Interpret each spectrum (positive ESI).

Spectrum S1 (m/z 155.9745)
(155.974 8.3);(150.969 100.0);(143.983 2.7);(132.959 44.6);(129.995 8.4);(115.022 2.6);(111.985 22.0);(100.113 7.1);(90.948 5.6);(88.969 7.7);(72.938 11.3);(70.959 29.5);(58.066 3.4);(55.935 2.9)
Likely inorganic or metal-containing ion. Confidence 0.80. tR 22 s.

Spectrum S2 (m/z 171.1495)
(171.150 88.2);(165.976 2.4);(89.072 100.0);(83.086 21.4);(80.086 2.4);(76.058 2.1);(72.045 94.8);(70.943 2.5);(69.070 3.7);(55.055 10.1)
Likely formula C9H18N2O ([M+H]+, ion C9H19N2O+). Confidence 0.90. tR 31 s.
Annotated peaks: 171.150 C9H19N2O+ (precursor) | 89.072 C3H9N2O+ (loss of C6H10) | 83.086 C6H11+ (loss of C3H8N2O) | 72.045 C3H6NO+ (loss of C6H13N) | 55.055 C4H7+ (loss of C5H12N2O)
Possible structures for C9H18N2O [M+H]+ (probability): 3-Cyclohexyl-1,1-dimethylurea, CN(C)C(=O)NC1CCCCC1: 0.28 | other: 0.72

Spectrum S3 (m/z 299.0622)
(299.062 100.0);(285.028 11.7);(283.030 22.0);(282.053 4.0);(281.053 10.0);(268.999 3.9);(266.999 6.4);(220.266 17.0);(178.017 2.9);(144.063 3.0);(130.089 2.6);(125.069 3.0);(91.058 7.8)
Likely metal adduct ion. Confidence 0.52. tR 45 s.

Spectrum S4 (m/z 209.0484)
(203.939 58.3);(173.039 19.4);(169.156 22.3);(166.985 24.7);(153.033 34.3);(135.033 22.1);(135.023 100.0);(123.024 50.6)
Likely inorganic or metal-containing ion. This scan alone may not settle the call. Confidence 0.78. tR 46 s.

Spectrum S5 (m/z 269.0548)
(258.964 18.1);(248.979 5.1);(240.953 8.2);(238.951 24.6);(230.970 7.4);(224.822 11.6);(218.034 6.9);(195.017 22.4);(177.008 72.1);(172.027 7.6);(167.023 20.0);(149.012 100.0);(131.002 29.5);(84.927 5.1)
Likely metal adduct ion. Confidence 0.77. tR 47 s.

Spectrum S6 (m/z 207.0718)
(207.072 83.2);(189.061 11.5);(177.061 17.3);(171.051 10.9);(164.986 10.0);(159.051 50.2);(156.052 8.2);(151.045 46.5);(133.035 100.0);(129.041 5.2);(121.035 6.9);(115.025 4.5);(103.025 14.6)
Losses from the precursor: H2O to 189.061, CH2O to 177.061, 2 H2O to 171.051. tR 48 s.

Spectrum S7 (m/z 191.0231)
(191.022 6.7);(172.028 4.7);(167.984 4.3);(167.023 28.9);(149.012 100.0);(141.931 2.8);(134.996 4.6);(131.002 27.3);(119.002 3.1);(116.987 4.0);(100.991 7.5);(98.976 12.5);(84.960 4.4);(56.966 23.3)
Likely calcium adduct ion: CaC5H11O5+. Confidence 0.93. tR 49 s.

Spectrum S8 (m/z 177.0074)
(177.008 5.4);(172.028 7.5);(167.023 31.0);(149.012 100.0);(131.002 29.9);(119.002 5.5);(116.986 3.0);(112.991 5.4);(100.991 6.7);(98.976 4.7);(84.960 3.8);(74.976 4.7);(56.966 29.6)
Likely calcium adduct ion: CaC4H9O5+. Confidence 0.97. tR 50 s.

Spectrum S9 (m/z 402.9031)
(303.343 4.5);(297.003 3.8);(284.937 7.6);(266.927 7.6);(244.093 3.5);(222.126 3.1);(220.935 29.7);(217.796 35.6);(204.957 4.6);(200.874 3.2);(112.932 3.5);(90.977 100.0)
Likely inorganic or metal-containing ion. Confidence 0.80. tR 51 s.

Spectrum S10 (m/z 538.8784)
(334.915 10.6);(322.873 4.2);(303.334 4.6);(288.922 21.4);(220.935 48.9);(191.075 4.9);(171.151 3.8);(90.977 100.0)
Likely inorganic or metal-containing ion. Confidence 0.80. tR 51 s.

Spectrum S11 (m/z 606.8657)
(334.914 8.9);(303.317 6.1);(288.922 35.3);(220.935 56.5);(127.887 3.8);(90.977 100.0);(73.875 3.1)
Likely inorganic or metal-containing ion. Confidence 0.80. tR 52 s.

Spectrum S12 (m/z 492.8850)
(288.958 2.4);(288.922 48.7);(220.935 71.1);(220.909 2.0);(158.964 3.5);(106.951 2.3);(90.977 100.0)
Likely inorganic or metal-containing ion. Confidence 0.80. tR 54 s.

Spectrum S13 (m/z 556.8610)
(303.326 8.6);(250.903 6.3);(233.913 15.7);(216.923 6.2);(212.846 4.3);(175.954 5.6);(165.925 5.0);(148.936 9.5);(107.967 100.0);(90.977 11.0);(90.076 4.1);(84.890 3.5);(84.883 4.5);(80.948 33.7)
Likely inorganic or metal-containing ion. Confidence 0.65. tR 57 s.

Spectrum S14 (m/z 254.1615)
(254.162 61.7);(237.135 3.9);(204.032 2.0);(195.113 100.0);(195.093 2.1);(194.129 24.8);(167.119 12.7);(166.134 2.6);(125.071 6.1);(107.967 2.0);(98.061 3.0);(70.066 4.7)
Tentatively Verpacamide A, NC(N)=NCCCC1NC(=O)C2CCCN2C1=O or a related isomer (C11H19N5O2, [M+H]+). Likely class: Carboxylic acids and derivatives. Confidence 0.60. tR 58 s.
Annotated peaks: 254.162 C11H20N5O2+ (precursor) | 195.113 C10H15N2O2+ (loss of CH5N3) | 194.129 C10H16N3O+ (loss of CH4N2O) | 167.119 C9H15N2O+ (loss of C2H5N3O) | 125.071 C6H9N2O+ (loss of C5H11N3O) | 70.066 C4H8N+ (loss of C7H12N4O2)
Possible structures for C11H19N5O2 [M+H]+ (probability): Verpacamide A, NC(N)=NCCCC1NC(=O)C2CCCN2C1=O: 0.60 | other: 0.40

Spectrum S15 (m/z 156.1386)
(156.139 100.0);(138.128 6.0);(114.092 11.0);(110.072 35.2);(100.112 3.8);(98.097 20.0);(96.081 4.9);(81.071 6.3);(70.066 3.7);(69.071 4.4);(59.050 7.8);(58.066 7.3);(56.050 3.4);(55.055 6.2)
Composition C9H18NO+; not identified further. Possibly formed in the source. Confidence 0.99. tR 59 s.
Annotated peaks: 156.139 C9H18NO+ (precursor) | 138.128 C9H16N+ (loss of H2O) | 114.092 C6H12NO+ (loss of C3H6) | 100.112 C6H14N+ (loss of C3H4O) | 98.097 C6H12N+ (loss of C3H6O) | 96.081 C6H10N+ (loss of C3H8O) | 81.071 C6H9+ (loss of C3H9NO) | 70.066 C4H8N+ (loss of C5H10O) | 69.071 C5H9+ (loss of C4H9NO) | 59.050 C3H7O+ (loss of C6H11N) | 58.066 C3H8N+ (loss of C6H10O) | 56.050 C3H6N+ (loss of C6H12O) | 55.055 C4H7+ (loss of C5H11NO)

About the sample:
Acquired on: Q Exactive HF
Study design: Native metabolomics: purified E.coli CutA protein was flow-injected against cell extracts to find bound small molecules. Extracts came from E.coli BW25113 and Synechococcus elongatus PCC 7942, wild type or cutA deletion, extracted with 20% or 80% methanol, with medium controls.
This injection: run type: medium control; treatment: CutA protein flow injection; extract: 20% methanol; medium: BG11
Dataset: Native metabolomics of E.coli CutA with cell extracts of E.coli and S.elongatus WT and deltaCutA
Tags: CutA, native metabolomics
Repository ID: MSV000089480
